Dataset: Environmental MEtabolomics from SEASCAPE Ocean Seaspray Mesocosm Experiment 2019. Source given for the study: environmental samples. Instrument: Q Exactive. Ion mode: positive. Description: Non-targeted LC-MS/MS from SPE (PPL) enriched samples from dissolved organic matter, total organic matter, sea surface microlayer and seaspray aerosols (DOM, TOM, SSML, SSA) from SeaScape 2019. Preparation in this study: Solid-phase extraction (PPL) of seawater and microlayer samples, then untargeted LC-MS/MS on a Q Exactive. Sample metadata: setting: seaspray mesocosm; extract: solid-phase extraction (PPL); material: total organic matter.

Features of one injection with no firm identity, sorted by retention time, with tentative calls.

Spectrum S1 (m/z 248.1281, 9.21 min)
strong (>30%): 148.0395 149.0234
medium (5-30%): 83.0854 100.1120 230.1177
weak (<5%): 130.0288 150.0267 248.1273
Mass differences fit H2O to 230.1177. Assigned ions: 149.0234 C8H5O3+, 148.0395 C8H6NO2+, 83.0854 C6H11+. Likely 2-(cyclohexylcarbamoyl)benzoic acid, O=C(O)c1ccccc1C(=O)NC1CCCCC1 (C14H17NO3, [M+H]+). Class: Benzene and substituted derivatives.
Ranked candidates for C14H17NO3 [M+H]+: 2-(cyclohexylcarbamoyl)benzoic acid, O=C(O)c1ccccc1C(=O)NC1CCCCC1 76%; other 24%

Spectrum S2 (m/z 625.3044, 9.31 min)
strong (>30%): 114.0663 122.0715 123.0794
Ion formula probably C26H50NaO15+. Another ion of the same compound would help confirm this.

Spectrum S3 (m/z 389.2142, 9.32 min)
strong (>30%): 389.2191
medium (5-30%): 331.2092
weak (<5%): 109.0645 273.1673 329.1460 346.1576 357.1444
Small ions: 109.0645 C7H9O+. Ranked ion formulas (unconfirmed): C23H33O3S+, score 0.34.

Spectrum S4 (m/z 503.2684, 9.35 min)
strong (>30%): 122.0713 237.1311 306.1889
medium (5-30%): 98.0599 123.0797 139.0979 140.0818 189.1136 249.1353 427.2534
Small ions: 139.0979 C6H11N4+, 122.0713 C6H8N3+, 98.0599 C5H8NO+.

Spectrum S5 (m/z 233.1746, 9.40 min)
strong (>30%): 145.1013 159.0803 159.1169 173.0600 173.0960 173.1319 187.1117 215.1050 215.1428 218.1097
Unassigned.

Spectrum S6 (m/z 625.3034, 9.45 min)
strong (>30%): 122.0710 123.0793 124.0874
Tentatively COC(=O)COCCOCCOCCOCCOCCOCCOCCOCCOCCOCCOCC(=O)OC or a related isomer (C26H50O15, [M+Na]+). Class: Carboxylic acids and derivatives. Another ion of the same compound would help confirm this.

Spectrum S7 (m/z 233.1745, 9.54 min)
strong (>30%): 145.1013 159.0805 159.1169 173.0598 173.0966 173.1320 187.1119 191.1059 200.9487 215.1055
No annotation.

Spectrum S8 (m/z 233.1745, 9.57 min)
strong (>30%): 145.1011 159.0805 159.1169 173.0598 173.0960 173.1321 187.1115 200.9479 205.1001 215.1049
Unassigned.
